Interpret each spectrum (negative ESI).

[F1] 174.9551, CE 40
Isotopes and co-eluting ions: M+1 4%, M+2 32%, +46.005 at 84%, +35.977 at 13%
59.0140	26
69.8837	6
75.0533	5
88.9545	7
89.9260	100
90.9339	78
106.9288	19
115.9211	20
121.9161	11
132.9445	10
Likely inorganic or metal-containing ion. Confidence 0.80. tR 1.0 min.

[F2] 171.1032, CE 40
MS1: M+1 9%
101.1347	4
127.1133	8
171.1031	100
Ion formula C9H15O3-; adduct and structure open. A better scan would help confirm this. Confidence 0.94. tR 1.1 min.
Peak formulas, by exact mass: 171.1031 precursor; 127.1133 C8H15O- loss of CO2

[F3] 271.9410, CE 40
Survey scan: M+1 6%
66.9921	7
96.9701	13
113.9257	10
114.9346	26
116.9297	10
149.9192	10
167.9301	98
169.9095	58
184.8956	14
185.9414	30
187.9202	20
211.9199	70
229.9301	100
Likely inorganic or metal-containing ion. Confidence 0.80. tR 1.1 min.

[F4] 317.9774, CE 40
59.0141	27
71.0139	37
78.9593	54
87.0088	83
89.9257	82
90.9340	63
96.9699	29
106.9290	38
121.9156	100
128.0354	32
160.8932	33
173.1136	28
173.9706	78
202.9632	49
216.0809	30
Likely inorganic or metal-containing ion. Confidence 0.80. The spectrum may be mixed. tR 1.1 min.

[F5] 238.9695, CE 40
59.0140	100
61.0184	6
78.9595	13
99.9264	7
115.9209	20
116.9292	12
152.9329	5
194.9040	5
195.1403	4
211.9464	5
Ranked ion formulas (unconfirmed): C6H7O6S2- (41% of fragment height). tR 1.1 min.

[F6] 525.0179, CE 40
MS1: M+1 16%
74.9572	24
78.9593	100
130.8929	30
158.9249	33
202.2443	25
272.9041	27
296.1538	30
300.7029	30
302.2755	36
Likely inorganic or metal-containing ion. Confidence 0.65. tR 1.1 min.

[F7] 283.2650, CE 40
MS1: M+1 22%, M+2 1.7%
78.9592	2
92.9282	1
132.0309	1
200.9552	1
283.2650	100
Likely formula C18H36O2 ([M-H]-, ion C18H35O2-). tR 1.2 min.

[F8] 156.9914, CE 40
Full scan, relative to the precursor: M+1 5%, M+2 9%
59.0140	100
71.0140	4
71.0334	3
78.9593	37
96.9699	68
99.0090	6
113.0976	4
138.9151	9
Neutral losses: C2H4O2 to 96.9699, H3PO4 to 59.0140. tR 1.2 min.

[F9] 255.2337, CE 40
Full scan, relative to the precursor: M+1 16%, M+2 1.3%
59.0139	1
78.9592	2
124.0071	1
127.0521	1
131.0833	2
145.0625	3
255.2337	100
Likely formula C16H32O2 ([M-H]-, ion C16H31O2-). tR 1.2 min.

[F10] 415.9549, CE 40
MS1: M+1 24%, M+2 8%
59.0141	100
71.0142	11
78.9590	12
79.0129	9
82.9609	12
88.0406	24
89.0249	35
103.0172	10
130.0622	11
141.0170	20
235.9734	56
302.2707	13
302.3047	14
Likely salt cluster ion: C8H14NO10PNaK2-. Confidence 0.92. tR 1.3 min.

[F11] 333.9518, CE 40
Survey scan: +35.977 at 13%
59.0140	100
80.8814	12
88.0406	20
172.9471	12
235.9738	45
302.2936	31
Likely salt cluster ion: C6H11NO8PK2-. Confidence 0.96. tR 1.3 min.

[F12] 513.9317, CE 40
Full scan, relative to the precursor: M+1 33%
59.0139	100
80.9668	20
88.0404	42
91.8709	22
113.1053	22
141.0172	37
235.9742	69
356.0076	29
No annotation. tR 1.3 min.

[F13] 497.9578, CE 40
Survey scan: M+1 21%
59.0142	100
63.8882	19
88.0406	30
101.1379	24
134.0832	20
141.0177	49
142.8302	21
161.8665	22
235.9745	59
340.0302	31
Not annotated. tR 1.3 min.

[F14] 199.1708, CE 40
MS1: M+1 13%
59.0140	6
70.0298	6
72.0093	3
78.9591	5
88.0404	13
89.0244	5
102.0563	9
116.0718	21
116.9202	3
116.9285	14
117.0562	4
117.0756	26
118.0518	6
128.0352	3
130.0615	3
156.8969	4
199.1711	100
Best ion formula, uncertain: C12H23O2-. tR 1.4 min.

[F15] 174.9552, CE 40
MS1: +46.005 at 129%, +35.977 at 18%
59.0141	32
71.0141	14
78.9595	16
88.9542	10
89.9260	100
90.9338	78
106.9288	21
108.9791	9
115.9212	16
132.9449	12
Likely inorganic or metal-containing ion. Confidence 0.80. tR 1.4 min.

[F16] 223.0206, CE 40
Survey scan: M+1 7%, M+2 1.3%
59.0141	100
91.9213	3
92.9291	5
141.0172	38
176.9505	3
Likely salt cluster ion: C6H9O6Na2-. Confidence 0.96. tR 1.5 min.

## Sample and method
Source: Mus musculus
Mass spectrometer: Thermo Q Exactive HF hybrid Orbitrap
Material: anterior cingulate cortex
Genotype: wild type
Strain: FVB129 (wild-type control for FMR1)
Sample metadata: treatment: WT; chromatography: Reversed phase; Thermo Hypersil GOLD aQ (100 x 2.1mm,1.9um); sample source: Anterior Cingulate Cortex
Title: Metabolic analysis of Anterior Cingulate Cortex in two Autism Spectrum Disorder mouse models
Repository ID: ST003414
